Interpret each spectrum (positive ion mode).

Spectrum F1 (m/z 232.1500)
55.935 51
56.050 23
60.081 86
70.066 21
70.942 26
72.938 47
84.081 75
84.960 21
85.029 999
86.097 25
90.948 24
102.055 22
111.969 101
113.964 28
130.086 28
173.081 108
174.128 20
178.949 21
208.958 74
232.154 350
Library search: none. No confident formula. Small ions: 84.081 C5H10N+, 60.081 C3H10N+. tR 59 s.

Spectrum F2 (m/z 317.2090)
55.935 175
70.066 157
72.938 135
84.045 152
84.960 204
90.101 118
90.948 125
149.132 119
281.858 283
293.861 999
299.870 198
Best ion formula, uncertain: C15H29N2O5+. This scan alone may not settle the call. tR 59 s.

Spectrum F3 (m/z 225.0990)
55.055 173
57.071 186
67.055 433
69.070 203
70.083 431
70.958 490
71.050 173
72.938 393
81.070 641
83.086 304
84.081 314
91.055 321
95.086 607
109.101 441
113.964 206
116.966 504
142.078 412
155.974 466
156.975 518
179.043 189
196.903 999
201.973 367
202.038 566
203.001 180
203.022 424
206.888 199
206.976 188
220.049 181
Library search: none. No confident formula. Mass differences fit C2H8NO4P to 84.081. Small ions: 109.101 C8H13+, 95.086 C7H11+, 91.055 C7H7+, 84.081 C5H10N+, 83.086 C6H11+, 81.070 C6H9+, 69.070 C5H9+, 67.055 C5H7+, 57.071 C4H9+, 55.055 C4H7+. Commonly read as 91.055 (benzyl or tropylium), 84.081 (lysine or pipecolate immonium), though other structures fit. tR 58 s.

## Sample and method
Species: Papio
Instrument: Q Exactive
Study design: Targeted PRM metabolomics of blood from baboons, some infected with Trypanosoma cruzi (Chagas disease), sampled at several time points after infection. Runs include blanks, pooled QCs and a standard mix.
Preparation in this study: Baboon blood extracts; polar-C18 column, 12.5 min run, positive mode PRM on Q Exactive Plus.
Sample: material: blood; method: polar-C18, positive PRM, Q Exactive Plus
Title: Massive UTEP BB Pos PRM 04192019
